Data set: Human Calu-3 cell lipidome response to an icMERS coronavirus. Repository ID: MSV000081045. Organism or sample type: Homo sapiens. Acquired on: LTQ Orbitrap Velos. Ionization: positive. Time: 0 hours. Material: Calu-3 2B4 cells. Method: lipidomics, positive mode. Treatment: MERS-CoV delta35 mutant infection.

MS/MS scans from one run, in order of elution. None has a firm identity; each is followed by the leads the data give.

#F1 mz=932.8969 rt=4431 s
95.0849;30 [C7H11+] / 97.1005;20 [C7H13+] / 109.1008;21 [C8H13+] / 135.1169;16 [C10H15+] / 184.0723;16 [C9H12O4+•] / 265.2520;23 [C18H33O+] / 577.5184;24 [C37H69O4+] / 603.5317;20 / 605.5477;47 [C39H73O4+] / 631.5626;40 / 633.5793;100 [C41H77O4+] / 659.5928;29 / 881.9583;23 / 882.9564;19
Annotation: Tentative composition C60H118NO5+.

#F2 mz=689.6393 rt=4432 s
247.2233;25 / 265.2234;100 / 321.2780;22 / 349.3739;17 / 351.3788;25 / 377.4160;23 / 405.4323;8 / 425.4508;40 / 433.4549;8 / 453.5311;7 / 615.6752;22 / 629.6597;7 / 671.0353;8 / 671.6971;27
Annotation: Tentative composition C45H85O4+. This scan alone may not settle the call.

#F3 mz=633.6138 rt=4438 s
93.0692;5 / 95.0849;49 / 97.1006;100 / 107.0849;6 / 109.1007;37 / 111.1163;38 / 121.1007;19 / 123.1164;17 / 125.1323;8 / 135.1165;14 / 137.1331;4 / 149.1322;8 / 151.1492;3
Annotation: Formula candidates: C42H81O3+ (score 0.82, explains 80%). If right, neutral C42H80O3, [M+H]+. If C42H81O3+: main product ions: 149.1322 C11H17+, 137.1331 C10H17+, 135.1165 C10H15+, 125.1323 C9H17+, 123.1164 C9H15+, 121.1007 C9H13+, 111.1163 C8H15+, 109.1007 C8H13+, 107.0849 C8H11+, 97.1006 C7H13+, 95.0849 C7H11+, 93.0692 C7H9+. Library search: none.

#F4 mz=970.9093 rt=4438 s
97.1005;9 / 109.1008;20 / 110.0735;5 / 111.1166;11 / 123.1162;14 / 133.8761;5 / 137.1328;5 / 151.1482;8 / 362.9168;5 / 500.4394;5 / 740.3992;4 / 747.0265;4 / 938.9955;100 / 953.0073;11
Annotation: Tentative composition C63H120NO5+.

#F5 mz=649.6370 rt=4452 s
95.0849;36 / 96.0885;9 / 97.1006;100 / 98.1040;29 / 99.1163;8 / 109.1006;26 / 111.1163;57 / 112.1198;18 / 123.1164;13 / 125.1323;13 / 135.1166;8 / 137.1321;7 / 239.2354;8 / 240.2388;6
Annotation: By mass alone: 137.1321 C10H17+, 135.1166 C10H15+, 125.1323 C9H17+, 123.1164 C9H15+, 111.1163 C8H15+, 109.1006 C8H13+, 99.1163 C7H15+, 97.1006 C7H13+, 95.0849 C7H11+. Formula candidates: C45H81N2+ (score 0.31, explains 65%). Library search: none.

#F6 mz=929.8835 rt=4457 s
321.3183;7 / 577.6261;18 [C40H81O+] / 645.7434;5 / 647.7277;77 / 673.7579;100 [C48H97+] / 675.8006;5 / 897.1783;4 / 898.1097;7 / 912.0671;9 / 913.0774;4
Annotation: Tentative composition C61H117O5+.

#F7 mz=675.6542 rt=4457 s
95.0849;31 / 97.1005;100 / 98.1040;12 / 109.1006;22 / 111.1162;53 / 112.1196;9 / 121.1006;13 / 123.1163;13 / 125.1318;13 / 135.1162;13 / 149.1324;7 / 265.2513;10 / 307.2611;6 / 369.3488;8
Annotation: By mass alone: 149.1324 C11H17+, 135.1162 C10H15+, 125.1318 C9H17+, 123.1163 C9H15+, 121.1006 C9H13+, 111.1162 C8H15+, 109.1006 C8H13+, 97.1005 C7H13+, 95.0849 C7H11+. No confident formula. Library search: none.

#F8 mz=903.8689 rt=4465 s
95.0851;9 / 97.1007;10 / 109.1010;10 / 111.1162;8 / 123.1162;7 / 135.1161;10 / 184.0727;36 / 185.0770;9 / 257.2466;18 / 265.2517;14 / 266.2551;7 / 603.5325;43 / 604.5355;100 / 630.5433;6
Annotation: By mass alone: 135.1161 C10H15+, 123.1162 C9H15+, 111.1162 C8H15+, 109.1010 C8H13+, 97.1007 C7H13+, 95.0851 C7H11+. No confident formula. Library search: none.

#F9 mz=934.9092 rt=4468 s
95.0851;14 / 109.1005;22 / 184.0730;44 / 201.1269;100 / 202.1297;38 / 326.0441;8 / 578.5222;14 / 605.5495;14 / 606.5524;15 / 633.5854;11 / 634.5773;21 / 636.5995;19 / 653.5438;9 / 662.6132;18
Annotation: By mass alone: 109.1005 C8H13+, 95.0851 C7H11+. No confident formula. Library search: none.

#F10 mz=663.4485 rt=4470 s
95.0850;24 [C7H11+] / 97.1005;47 [C7H13+] / 109.1007;20 [C8H13+] / 111.1162;27 [C8H15+] / 112.1198;9 / 123.1160;14 [C9H15+] / 125.1319;10 [C9H17+] / 338.3768;23 / 356.3871;100 / 357.3896;17 / 495.2632;51 [C30H40O4P+] / 551.3257;88 [C34H48O4P+] / 607.3892;57 [C38H56O4P+] / 663.4570;22 [C42H64O4P+ (precursor)]
Annotation: [M+H]+ of C42H63O4P; best candidate, uncertain: Tris(2,4-di-tert-butylphenyl)phosphate, CC(C)(C)c1ccc(OP(=O)(Oc2ccc(C(C)(C)C)cc2C(C)(C)C)Oc2ccc(C(C)(C)C)cc2C(C)(C)C)c(C(C)(C)C)c1.
Ranked candidates for C42H63O4P [M+H]+: Tris(2,4-di-tert-butylphenyl)phosphate, CC(C)(C)c1ccc(OP(=O)(Oc2ccc(C(C)(C)C)cc2C(C)(C)C)Oc2ccc(C(C)(C)C)cc2C(C)(C)C)c(C(C)(C)C)c1, p=62%; other, p=38%

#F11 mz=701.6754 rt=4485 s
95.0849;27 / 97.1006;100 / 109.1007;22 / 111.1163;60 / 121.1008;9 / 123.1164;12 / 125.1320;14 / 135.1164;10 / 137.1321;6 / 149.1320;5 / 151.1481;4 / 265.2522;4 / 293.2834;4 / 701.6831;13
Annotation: Formula candidates: C47H89O3+ (score 0.88, explains 97%). If right, neutral C47H88O3, [M+H]+. If C47H89O3+: assigned ions: 293.2834 C20H37O+, 265.2522 C18H33O+, 151.1481 C11H19+, 149.1320 C11H17+, 137.1321 C10H17+, 135.1164 C10H15+, 125.1320 C9H17+, 123.1164 C9H15+, 121.1008 C9H13+, 111.1163 C8H15+, 109.1007 C8H13+, 97.1006 C7H13+, 95.0849 C7H11+. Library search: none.

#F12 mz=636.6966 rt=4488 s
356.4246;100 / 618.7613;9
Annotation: Tentative composition C43H90NO+. This scan alone may not settle the call.

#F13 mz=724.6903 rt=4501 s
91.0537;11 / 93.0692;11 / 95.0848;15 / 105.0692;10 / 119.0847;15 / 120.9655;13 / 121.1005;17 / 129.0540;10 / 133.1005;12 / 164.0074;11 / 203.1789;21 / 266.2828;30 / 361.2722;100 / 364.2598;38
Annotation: Tentative composition C49H90NO2+. This scan alone may not settle the call.

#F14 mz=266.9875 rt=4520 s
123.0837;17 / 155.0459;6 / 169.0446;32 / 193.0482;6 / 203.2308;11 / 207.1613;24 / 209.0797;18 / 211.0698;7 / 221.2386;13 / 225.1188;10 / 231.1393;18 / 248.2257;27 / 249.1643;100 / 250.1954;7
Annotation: Reads as inorganic or metal-containing ion. This scan alone may not settle the call.

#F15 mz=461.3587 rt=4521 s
95.0853;6 [C7H11+] / 97.1001;5 [C7H13+] / 100.1112;5 / 109.1012;7 [C8H13+] / 137.1320;6 [C10H17+] / 149.0227;100 [C8H5O3+] / 181.0824;7 / 222.9771;5 / 255.1195;11 / 329.1940;5 / 387.2363;5 / 401.2482;6 / 405.2186;5 / 407.8982;5
Annotation: C29H49O4+; most likely C29H48O4 as [M+H]+. No structure assigned.
Ranked candidates for C29H48O4 [M+H]+: 1-O-decyl 2-O-undecyl benzene-1,2-dicarboxylate, CCCCCCCCCCCOC(=O)c1ccccc1C(=O)OCCCCCCCCCC, p=13%; 2-henicosoxycarbonylbenzoic acid, CCCCCCCCCCCCCCCCCCCCCOC(=O)c1ccccc1C(=O)O, p=7%; other, p=80%
